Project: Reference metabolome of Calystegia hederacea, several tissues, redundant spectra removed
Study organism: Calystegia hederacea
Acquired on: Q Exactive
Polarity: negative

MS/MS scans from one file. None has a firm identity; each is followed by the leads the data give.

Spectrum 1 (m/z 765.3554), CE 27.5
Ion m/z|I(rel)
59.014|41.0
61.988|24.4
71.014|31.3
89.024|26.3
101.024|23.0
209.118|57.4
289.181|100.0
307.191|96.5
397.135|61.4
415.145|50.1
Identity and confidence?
Ion formula probably C35H57O18-. Confidence 0.63.
Peak formulas, by exact mass: 415.145 C15H27O13- | 307.191 C18H27O4- | 289.181 C18H25O3- | 209.118 C12H17O3- | 101.024 C4H5O3- | 89.024 C3H5O3- | 71.014 C3H3O2- | 59.014 C2H3O2-

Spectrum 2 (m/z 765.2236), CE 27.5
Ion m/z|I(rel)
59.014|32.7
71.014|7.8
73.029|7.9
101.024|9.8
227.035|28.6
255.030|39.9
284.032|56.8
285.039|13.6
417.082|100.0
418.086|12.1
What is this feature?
Ion formula probably C35H41O19-.

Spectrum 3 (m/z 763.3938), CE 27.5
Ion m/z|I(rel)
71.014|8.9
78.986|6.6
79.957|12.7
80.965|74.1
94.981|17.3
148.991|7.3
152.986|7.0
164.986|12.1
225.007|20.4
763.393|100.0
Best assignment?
A weak lead: SQDG 28:3;O2, C37H64O14S, [M-H]-. Confidence 0.66.
Peak formulas, by exact mass: 763.393 C37H63O14S- precursor | 225.007 C6H9O7S- | 164.986 C4H5O5S- | 152.986 C3H5O5S- | 148.991 C4H5O4S- | 94.981 CH3O3S- | 80.965 HO3S- | 78.986 CH3O2S- | 71.014 C3H3O2-

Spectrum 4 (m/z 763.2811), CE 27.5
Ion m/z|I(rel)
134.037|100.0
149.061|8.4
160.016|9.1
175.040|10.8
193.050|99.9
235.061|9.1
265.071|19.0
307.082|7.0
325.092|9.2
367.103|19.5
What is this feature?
Ion formula probably C37H47O17-. Confidence 0.76.
Peak formulas, by exact mass: 307.082 C15H15O7- | 235.061 C12H11O5- | 193.050 C10H9O4- | 175.040 C10H7O3- | 149.061 C9H9O2- | 134.037 C8H6O2-•

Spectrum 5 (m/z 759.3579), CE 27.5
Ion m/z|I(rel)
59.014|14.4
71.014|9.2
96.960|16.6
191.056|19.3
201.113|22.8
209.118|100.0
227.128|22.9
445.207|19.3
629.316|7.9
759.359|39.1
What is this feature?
Small ions: 71.014 C3H3O2-, 59.014 C2H3O2-.

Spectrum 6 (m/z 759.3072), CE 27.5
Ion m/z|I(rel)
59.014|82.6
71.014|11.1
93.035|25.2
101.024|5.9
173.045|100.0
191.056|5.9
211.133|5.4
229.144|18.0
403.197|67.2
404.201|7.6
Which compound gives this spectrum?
Ion formula probably C35H51O18-. Confidence 0.59.
Peak formulas, by exact mass: 173.045 C7H9O5- | 101.024 C4H5O3- | 93.035 C6H5O- | 71.014 C3H3O2- | 59.014 C2H3O2-

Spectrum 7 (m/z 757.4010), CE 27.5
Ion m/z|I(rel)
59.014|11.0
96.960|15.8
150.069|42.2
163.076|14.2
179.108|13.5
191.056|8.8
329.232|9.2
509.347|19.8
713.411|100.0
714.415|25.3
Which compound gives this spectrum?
Ion formula probably C38H61O15-. Confidence 0.68.
Peak formulas, by exact mass: 713.411 C37H61O13- (loss of CO2) | 191.056 C7H11O6- | 179.108 C11H15O2- | 163.076 C10H11O2- | 150.069 C9H10O2-• | 59.014 C2H3O2-

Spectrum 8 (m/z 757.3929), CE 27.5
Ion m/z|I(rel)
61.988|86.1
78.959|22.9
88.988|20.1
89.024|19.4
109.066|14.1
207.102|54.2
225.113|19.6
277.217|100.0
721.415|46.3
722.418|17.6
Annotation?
Small ions: 109.066 C7H9O-, 89.024 C3H5O3-. Commonly read as 89.024 (lactate), though other structures fit.
